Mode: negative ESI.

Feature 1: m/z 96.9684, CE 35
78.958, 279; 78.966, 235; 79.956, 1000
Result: Likely inorganic or metal-containing ion. A better scan would help confirm this. Confidence 0.78. The spectrum may be mixed. Eluted at 945 s.

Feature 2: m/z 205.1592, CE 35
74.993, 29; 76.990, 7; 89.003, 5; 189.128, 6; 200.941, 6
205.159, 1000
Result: Ion formula probably C14H21O-. A better scan would help confirm this. Eluted at 940 s.

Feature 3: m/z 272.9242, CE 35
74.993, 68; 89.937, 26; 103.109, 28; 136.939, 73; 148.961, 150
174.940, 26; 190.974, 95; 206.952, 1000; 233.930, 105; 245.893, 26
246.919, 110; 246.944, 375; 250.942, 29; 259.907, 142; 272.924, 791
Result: Likely inorganic or metal-containing ion. Confidence 0.80. Eluted at 940 s.

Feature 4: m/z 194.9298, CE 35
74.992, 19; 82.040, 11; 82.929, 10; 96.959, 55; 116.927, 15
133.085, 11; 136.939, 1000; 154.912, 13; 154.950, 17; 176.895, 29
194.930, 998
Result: Likely inorganic or metal-containing ion. Confidence 0.80. Eluted at 943 s.

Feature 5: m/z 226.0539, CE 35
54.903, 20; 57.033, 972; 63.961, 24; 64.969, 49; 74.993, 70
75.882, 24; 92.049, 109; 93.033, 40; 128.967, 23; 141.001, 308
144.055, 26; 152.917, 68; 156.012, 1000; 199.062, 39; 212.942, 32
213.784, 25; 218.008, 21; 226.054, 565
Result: Ion formula probably C10H12NO3S-. This spectrum alone may not be enough to confirm it. Eluted at 943 s.

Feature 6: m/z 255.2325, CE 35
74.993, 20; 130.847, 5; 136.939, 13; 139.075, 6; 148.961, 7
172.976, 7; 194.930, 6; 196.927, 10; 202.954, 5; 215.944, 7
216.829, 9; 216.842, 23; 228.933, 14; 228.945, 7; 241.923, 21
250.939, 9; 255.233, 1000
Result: Ion formula probably C16H31O2-. Eluted at 942 s.

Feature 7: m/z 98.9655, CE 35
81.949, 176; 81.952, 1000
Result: Likely inorganic or metal-containing ion. A better scan would help confirm this. Confidence 0.78. The spectrum may be mixed. Eluted at 947 s.

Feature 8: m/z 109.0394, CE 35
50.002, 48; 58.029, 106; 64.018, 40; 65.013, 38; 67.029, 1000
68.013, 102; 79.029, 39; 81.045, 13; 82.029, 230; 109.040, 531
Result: Neutral losses: HCN to 82.029, C2H2O to 67.029. Eluted at 938 s.

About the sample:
MS platform: Q Exactive
Method: HILIC negative mode DDA
Material: marine particulate matter on filter
Dose: 90 nM
Treatment: 13C7,15N-labelled homarine
Setting: Puget Sound seawater, 8 m depth, summer
Time: 12 hours
Latitude and longitude as deposited: 48.15 N, 123.01 W
Dataset: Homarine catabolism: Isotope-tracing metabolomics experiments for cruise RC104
